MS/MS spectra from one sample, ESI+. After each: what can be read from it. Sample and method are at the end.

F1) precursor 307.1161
m/z 55.0543 I 50 "C4H7+", m/z 59.0490 I 72 "C3H7O+", m/z 83.0487 I 69 "C5H7O+", m/z 101.0591 I 48 "C5H9O2+", m/z 103.0748 I 155 "C5H11O2+", m/z 159.1159 I 45 "C12H15+", m/z 187.1107 I 48 "C13H15O+", m/z 201.1264 I 74 "C14H17O+", m/z 215.1057 I 51 "C14H15O2+ (C2H4O4 lost)", m/z 217.0483 I 999 "C12H9O4+ (C4H10O2 lost)", m/z 229.1203 I 76 "C15H17O2+ (CH2O4 lost)", m/z 243.1365 I 83, m/z 247.1307 I 65, m/z 261.1475 I 73, m/z 275.1272 I 51, m/z 289.1057 I 432 "C16H17O5+ (H2O lost)", m/z 289.1415 I 114, m/z 307.1155 I 289 "precursor"
Annotation: Likely formula C16H18O6 ([M+H]+, ion C16H19O6+). This scan alone may not settle the call. It comes off at 6.1 min.

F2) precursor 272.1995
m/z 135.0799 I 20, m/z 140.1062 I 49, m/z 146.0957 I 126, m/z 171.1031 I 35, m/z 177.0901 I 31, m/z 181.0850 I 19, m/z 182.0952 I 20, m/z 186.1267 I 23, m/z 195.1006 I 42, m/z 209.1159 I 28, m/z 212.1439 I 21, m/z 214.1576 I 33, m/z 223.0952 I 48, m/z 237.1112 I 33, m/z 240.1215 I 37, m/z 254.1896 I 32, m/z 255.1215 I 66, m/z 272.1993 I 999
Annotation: Ion formula probably C18H26NO+. It comes off at 5.4 min.

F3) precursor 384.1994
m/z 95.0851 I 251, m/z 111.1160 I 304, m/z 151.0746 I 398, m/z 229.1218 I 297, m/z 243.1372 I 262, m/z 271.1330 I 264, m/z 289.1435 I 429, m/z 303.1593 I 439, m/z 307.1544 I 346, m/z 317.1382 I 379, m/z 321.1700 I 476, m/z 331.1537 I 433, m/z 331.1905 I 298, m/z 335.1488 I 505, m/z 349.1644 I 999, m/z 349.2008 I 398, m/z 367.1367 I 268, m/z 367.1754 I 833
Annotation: Ion formula C19H30NO7+; adduct and structure open. This scan alone may not settle the call. It comes off at 6.5 min.

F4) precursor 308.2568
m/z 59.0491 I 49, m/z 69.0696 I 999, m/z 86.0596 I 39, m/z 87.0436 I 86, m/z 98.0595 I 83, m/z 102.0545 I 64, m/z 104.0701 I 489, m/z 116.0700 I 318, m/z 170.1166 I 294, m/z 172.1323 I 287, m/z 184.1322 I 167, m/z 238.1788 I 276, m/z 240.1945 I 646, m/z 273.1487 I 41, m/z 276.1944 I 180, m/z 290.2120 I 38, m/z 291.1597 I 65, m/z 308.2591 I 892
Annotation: Ranked ion formulas (unconfirmed): C19H34NO2+ (score 0.85, explains 86%). Assuming C19H34NO2+: assigned ions: 240.1945 C14H26NO2+, 238.1788 C14H24NO2+, 184.1322 C10H18NO2+, 172.1323 C9H18NO2+, 170.1166 C9H16NO2+, 87.0436 C4H7O2+, 69.0696 C5H9+, 59.0491 C3H7O+. Losses from the precursor: C5H8 to 240.1945. It comes off at 6.7 min.

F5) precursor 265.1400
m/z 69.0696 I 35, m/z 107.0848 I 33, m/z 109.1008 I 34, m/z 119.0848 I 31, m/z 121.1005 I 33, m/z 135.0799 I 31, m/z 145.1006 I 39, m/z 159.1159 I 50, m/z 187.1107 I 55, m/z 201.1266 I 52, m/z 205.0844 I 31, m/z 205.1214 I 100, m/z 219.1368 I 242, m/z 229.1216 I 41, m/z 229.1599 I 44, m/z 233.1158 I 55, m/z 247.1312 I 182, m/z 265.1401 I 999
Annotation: By mass alone: 121.1005 C9H13+, 109.1008 C8H13+, 107.0848 C8H11+, 69.0696 C5H9+. It comes off at 7.0 min.

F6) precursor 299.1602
m/z 55.0543 I 379 "C4H7+", m/z 57.0699 I 845 "C4H9+", m/z 59.0492 I 82 "C3H7O+", m/z 81.0694 I 76 "C6H9+", m/z 83.0851 I 379 "C6H11+", m/z 98.9836 I 179 "H4O4P+", m/z 99.0911 I 264, m/z 101.0956 I 722 "C6H13O+", m/z 119.0848 I 66 "C9H11+", m/z 123.0796 I 71 "C8H11O+", m/z 133.1005 I 66 "C10H13+", m/z 143.0098 I 167 "C2H8O5P+", m/z 189.0902 I 74, m/z 199.0720 I 999 "C6H16O5P+", m/z 203.1055 I 73, m/z 207.1007 I 75, m/z 221.1152 I 123, m/z 249.1101 I 87
Annotation: Likely Bis(2-butoxyethyl) hydrogen phosphate, CCCCOCCOP(=O)(O)OCCOCCCC or a close isomer (C12H27O6P, [M+H]+). It comes off at 6.0 min.
Possible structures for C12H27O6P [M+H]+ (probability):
- Bis(2-butoxyethyl) hydrogen phosphate, CCCCOCCOP(=O)(O)OCCOCCCC: 43%
- something else: 57%

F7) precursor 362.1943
m/z 81.0694 I 125 "C6H9+", m/z 91.0537 I 447 "C7H7+", m/z 117.0691 I 115 "C9H9+", m/z 120.0568 I 957 "C8H8O+•", m/z 123.1162 I 147 "C9H15+", m/z 129.0691 I 127 "C10H9+", m/z 131.0850 I 230 "C10H11+", m/z 141.0693 I 107 "C11H9+", m/z 150.0905 I 101 "C9H12NO+", m/z 151.1112 I 105 "C10H15O+", m/z 159.0797 I 170 "C11H11O+", m/z 223.1471 I 137 "C17H19+", m/z 251.1422 I 147 "C18H19O+", m/z 268.1684 I 234 "C18H22NO+ (C2H6O4 lost)", m/z 269.1524 I 104 "C18H21O2+ (C2H7NO3 lost)", m/z 286.1794 I 100 "C18H24NO2+ (C2H4O3 lost)", m/z 344.1862 I 259, m/z 362.1945 I 999 "precursor"
Annotation: Likely formula C20H27NO5 ([M+H]+, ion C20H28NO5+). It comes off at 5.7 min.

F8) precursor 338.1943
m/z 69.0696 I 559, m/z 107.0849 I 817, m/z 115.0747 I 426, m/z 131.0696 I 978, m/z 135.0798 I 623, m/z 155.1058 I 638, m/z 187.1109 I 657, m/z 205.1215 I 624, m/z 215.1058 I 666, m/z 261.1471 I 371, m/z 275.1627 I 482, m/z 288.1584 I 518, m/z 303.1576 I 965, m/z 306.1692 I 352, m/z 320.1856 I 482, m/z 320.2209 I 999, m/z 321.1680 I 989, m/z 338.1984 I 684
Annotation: Losses from the precursor: NH3 to 321.1680, CH4O to 306.1692, H2O + NH3 to 303.1576. By mass alone: 155.1058 C9H15O2+, 135.0798 C9H11O+, 131.0696 C6H11O3+, 115.0747 C6H11O2+, 107.0849 C8H11+, 69.0696 C5H9+. It comes off at 7.1 min.

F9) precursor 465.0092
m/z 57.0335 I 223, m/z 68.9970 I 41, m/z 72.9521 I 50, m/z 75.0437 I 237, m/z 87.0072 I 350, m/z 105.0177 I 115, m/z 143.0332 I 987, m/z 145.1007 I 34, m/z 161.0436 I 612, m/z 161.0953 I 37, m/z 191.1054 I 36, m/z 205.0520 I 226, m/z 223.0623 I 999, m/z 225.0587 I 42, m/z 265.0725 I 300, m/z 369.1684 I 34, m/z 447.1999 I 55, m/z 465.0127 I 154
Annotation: Ranked ion formulas (unconfirmed): C11H17N2O14S2+ (score 0.10, explains 89%). By mass alone: 161.0436 C6H9O5+, 143.0332 C6H7O4+, 105.0177 C3H5O4+, 87.0072 C3H3O3+, 75.0437 C3H7O2+, 57.0335 C3H5O+. It comes off at 6.5 min.

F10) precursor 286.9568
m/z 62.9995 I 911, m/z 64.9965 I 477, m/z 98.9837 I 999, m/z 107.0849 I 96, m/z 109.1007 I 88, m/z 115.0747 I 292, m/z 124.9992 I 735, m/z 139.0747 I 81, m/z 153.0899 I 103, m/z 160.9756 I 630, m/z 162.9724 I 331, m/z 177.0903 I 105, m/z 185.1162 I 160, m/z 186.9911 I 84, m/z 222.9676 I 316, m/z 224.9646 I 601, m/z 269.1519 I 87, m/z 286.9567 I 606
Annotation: [M+H]+ of C6H12Cl3O4P; a weak lead is Tris(2-chloroethyl) phosphate, O=P(OCCCl)(OCCCl)OCCCl or something close to it. What was isolated is the M+2 isotope of that ion. It comes off at 6.8 min.

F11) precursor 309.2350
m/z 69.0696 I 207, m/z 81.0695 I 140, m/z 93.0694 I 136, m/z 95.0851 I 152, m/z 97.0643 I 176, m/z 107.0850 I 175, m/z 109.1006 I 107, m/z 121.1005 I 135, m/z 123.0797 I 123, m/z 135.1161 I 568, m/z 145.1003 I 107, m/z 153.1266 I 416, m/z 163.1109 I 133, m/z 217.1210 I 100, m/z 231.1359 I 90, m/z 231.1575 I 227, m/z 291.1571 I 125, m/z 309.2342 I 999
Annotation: By mass alone: 135.1161 C10H15+, 121.1005 C9H13+, 109.1006 C8H13+, 107.0850 C8H11+, 97.0643 C6H9O+, 95.0851 C7H11+, 93.0694 C7H9+, 81.0695 C6H9+, 69.0696 C5H9+. It comes off at 6.7 min.

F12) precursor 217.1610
m/z 57.0699 I 999 "C4H9+", m/z 67.0539 I 99 "C5H7+", m/z 69.0696 I 109 "C5H9+", m/z 81.0694 I 103 "C6H9+", m/z 83.0850 I 76 "C6H11+", m/z 95.0850 I 118 "C7H11+", m/z 109.1006 I 177 "C8H13+", m/z 127.1110 I 604 "C8H15O+ (C4H10S lost)", m/z 143.0847 I 44, m/z 155.1421 I 981 "C10H19O+ (C2H6S lost)", m/z 157.1003 I 68, m/z 164.1505 I 47, m/z 171.1157 I 63, m/z 175.1107 I 133, m/z 189.0664 I 107, m/z 189.1264 I 56, m/z 199.1105 I 60, m/z 217.1605 I 925 "precursor"
Annotation: Ion formula probably C12H25OS+. It comes off at 6.4 min.

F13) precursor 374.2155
m/z 109.0643 I 294 "C7H9O+", m/z 113.0589 I 361 "C6H9O2+", m/z 123.0799 I 244 "C8H11O+", m/z 155.0694 I 491 "C8H11O3+", m/z 167.0695 I 403 "C9H11O3+", m/z 169.0852 I 484 "C9H13O3+", m/z 191.1059 I 341 "C12H15O2+", m/z 209.1159 I 250 "C12H17O3+", m/z 261.1471 I 440 "C16H21O3+", m/z 289.1416 I 919 "C17H21O4+ (CH11NO3 lost)", m/z 297.1322 I 240 "C15H21O6+ (C3H11NO lost)", m/z 303.1571 I 361 "C18H23O4+ (H9NO3 lost)", m/z 307.1156 I 339, m/z 307.1525 I 288 "C17H23O5+ (CH9NO2 lost)", m/z 321.1675 I 999 "C18H25O5+ (2 H2O + NH3 lost)", m/z 325.1266 I 318, m/z 339.1442 I 365, m/z 339.1779 I 312 "C18H27O6+ (H2O + NH3 lost)"
Annotation: Ion formula probably C18H32NO7+. It comes off at 6.3 min.
Possible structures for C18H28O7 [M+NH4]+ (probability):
- CC(=O)CCCC(C)C(O)C1OC(C2(C)CCC(=O)O2)CC1C(=O)O: 13%
- something else: 87%

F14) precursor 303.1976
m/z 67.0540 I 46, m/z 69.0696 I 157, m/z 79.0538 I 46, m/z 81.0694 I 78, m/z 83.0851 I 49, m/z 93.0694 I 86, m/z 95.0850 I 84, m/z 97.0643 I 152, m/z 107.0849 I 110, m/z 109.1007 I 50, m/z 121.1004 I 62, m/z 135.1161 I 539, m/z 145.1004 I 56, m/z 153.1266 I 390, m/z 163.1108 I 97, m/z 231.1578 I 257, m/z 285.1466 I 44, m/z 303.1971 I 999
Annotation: By mass alone: 153.1266 C10H17O+, 109.1007 C8H13+, 97.0643 C6H9O+, 95.0850 C7H11+, 93.0694 C7H9+, 83.0851 C6H11+, 81.0694 C6H9+, 79.0538 C6H7+, 69.0696 C5H9+, 67.0540 C5H7+. It comes off at 6.7 min.

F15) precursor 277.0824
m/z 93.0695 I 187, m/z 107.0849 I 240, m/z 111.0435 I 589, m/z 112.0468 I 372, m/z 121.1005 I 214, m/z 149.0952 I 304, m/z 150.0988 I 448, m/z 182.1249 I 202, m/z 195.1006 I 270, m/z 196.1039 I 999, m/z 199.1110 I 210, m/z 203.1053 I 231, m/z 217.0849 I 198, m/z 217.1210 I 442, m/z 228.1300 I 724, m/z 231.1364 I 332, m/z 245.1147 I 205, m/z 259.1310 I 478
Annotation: By mass alone: 149.0952 C10H13O+, 121.1005 C9H13+, 111.0435 C6H7O2+, 107.0849 C8H11+, 93.0695 C7H9+. It comes off at 7.0 min.

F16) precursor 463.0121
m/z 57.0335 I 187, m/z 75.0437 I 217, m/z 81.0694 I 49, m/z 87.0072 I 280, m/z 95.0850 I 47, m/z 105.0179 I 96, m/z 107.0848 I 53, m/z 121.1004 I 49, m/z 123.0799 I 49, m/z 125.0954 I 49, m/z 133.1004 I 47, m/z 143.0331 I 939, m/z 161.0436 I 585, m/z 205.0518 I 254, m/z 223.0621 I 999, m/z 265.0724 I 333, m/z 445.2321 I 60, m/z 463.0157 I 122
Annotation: By mass alone: 161.0436 C6H9O5+, 143.0331 C6H7O4+, 107.0848 C8H11+, 105.0179 C3H5O4+, 87.0072 C3H3O3+, 75.0437 C3H7O2+, 57.0335 C3H5O+. It comes off at 6.5 min.

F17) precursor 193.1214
m/z 79.0538 I 276 "C6H7+", m/z 91.0537 I 185 "C7H7+", m/z 105.0693 I 419 "C8H9+ (C4H8O2 lost)", m/z 107.0849 I 214 "C8H11+ (C4H6O2 lost)", m/z 119.0849 I 429 "C9H11+ (C3H6O2 lost)", m/z 133.0641 I 287 "C9H9O+ (C3H8O lost)", m/z 133.1005 I 766 "C10H13+ (C2H4O2 lost)", m/z 135.0797 I 471 "C9H11O+ (C3H6O lost)", m/z 147.0796 I 323 "C10H11O+ (C2H6O lost)", m/z 147.1160 I 502 "C11H15+ (CH2O2 lost)", m/z 149.0953 I 201 "C10H13O+ (C2H4O lost)", m/z 151.0747 I 258 "C9H11O2+ (C3H6 lost)", m/z 151.1110 I 323 "C10H15O+ (C2H2O lost)", m/z 165.0901 I 232 "C10H13O2+ (C2H4 lost)", m/z 165.1264 I 203 "C11H17O+ (CO lost)", m/z 175.1108 I 627 "C12H15O+ (H2O lost)", m/z 176.1424 I 999, m/z 193.1211 I 957 "precursor"
Annotation: Ion formula C12H17O2+; adduct and structure open. It comes off at 5.6 min.

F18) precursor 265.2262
m/z 121.0642 I 61 "C8H9O+", m/z 139.1223 I 66 "C8H15N2+", m/z 145.1003 I 49 "C11H13+", m/z 159.1162 I 59, m/z 163.0745 I 60, m/z 177.0902 I 51, m/z 187.1107 I 56, m/z 201.1265 I 49, m/z 205.0846 I 69, m/z 205.1212 I 123, m/z 218.1890 I 69 "C15H24N+ (CH5NO lost)", m/z 219.1010 I 56, m/z 219.1366 I 92, m/z 222.1842 I 72 "C14H24NO+ (C2H5N lost)", m/z 236.1996 I 260 "C15H26NO+ (CH3N lost)", m/z 247.1315 I 260, m/z 248.1996 I 394 "C16H26NO+ (NH3 lost)", m/z 265.2260 I 999 "precursor"
Annotation: Ion formula probably C16H29N2O+. It comes off at 5.7 min.

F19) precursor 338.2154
m/z 59.0491 I 999 "C3H7O+", m/z 101.0592 I 199 "C5H9O2+", m/z 107.0850 I 102 "C8H11+", m/z 117.0903 I 882 "C6H13O2+", m/z 129.0540 I 265 "C6H9O3+", m/z 135.0796 I 84 "C9H11O+", m/z 175.1320 I 203 "C9H19O3+", m/z 187.0956 I 680, m/z 205.1209 I 65 "C13H17O2+", m/z 215.1055 I 80, m/z 257.1520 I 54, m/z 275.1626 I 71, m/z 285.1466 I 52, m/z 288.1948 I 75, m/z 303.1576 I 191, m/z 320.1855 I 66, m/z 320.2202 I 640, m/z 321.1655 I 187
Annotation: Ion formula probably C15H32NO7+. The call may need more than this one scan. It comes off at 7.0 min.

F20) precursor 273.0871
m/z 57.0335 I 216 "C3H5O+", m/z 59.0491 I 83 "C3H7O+", m/z 81.0695 I 61 "C6H9+", m/z 95.0850 I 52 "C7H11+", m/z 99.0799 I 243 "C6H11O+", m/z 107.0849 I 53 "C8H11+", m/z 117.0692 I 100 "C9H9+", m/z 119.0849 I 93 "C9H11+", m/z 135.0799 I 67 "C9H11O+", m/z 137.0954 I 89 "C9H13O+", m/z 175.0146 I 741 "C6H8O4P+ (C6H10O lost)", m/z 187.0145 I 485 "C7H8O4P+ (C5H10O lost)", m/z 199.1106 I 52, m/z 213.0901 I 52, m/z 213.1266 I 69, m/z 215.0455 I 999 "C9H12O4P+ (C3H6O lost)", m/z 241.0643 I 70, m/z 273.0878 I 73 "precursor"
Annotation: Ion formula probably C12H18O5P+. This scan alone may not settle the call. It comes off at 6.5 min.

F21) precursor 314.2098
m/z 187.1341 I 20, m/z 191.1057 I 14, m/z 200.1423 I 131 "C14H18N+", m/z 205.1213 I 13, m/z 214.1580 I 39 "C15H20N+", m/z 215.1658 I 519 "C15H21N+•", m/z 219.1002 I 23, m/z 233.1163 I 12, m/z 233.1529 I 12, m/z 237.1105 I 15, m/z 251.1271 I 22, m/z 261.1472 I 14, m/z 265.1060 I 18, m/z 279.1214 I 37, m/z 279.1575 I 31, m/z 297.1319 I 36, m/z 297.1674 I 19, m/z 314.2099 I 999 "precursor"
Annotation: Likely formula C20H27NO2 ([M+H]+, ion C20H28NO2+). It comes off at 5.9 min.

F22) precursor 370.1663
m/z 67.0540 I 182 "C5H7+", m/z 81.0696 I 80 "C6H9+", m/z 84.0439 I 808 "C4H6NO+", m/z 85.0644 I 73 "C5H9O+", m/z 94.0646 I 164 "C6H8N+", m/z 109.0642 I 121 "C7H9O+", m/z 118.0314 I 61 "C4H8NOS+", m/z 127.0747 I 178 "C7H11O2+", m/z 128.0522 I 999 "C6H10NS+", m/z 184.0782 I 160 "C9H14NOS+", m/z 289.1414 I 57 "C17H21O4+ (CH7NOS lost)", m/z 307.1523 I 67 "C17H23O5+ (CH5NS lost)", m/z 310.1451 I 113 "C16H24NO3S+ (C2H4O2 lost)", m/z 317.1366 I 56, m/z 335.1468 I 120, m/z 335.1839 I 67, m/z 353.1581 I 102, m/z 370.1639 I 178 "precursor"
Annotation: Likely formula C18H27NO5S ([M+H]+, ion C18H28NO5S+). It comes off at 6.0 min.

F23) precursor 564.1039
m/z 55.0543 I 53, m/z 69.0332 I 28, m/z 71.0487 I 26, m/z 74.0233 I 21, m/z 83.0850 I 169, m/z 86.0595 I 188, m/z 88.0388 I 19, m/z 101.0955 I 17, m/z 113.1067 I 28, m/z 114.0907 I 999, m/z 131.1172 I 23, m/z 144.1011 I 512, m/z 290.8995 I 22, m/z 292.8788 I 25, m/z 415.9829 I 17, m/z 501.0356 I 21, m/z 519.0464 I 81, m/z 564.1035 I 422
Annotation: By mass alone: 144.1011 C7H14NO2+, 114.0907 C6H12NO+, 86.0595 C4H8NO+, 83.0850 C6H11+, 55.0543 C4H7+. It comes off at 6.2 min.

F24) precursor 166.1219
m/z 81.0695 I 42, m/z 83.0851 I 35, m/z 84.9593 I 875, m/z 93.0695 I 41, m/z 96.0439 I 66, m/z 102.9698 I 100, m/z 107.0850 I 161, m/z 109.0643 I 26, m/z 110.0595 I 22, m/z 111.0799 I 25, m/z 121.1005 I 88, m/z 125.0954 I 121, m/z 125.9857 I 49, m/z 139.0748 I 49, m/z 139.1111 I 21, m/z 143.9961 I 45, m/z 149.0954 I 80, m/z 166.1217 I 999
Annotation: Ion formula C10H16NO+; adduct and structure open. It comes off at 5.8 min.

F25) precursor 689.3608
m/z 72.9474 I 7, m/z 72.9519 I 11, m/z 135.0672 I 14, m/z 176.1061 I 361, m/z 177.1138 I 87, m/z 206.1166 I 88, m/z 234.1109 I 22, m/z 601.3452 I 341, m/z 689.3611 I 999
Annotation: Ranked ion formulas (unconfirmed): C36H53N2O11+ (score 0.26, explains 92%). It comes off at 6.2 min.

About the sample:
Source given for the study: environmental samples
Method: laboratory 30
Extract: PPL solid-phase extraction
Material: algae extract 45% in marine DOM
Title: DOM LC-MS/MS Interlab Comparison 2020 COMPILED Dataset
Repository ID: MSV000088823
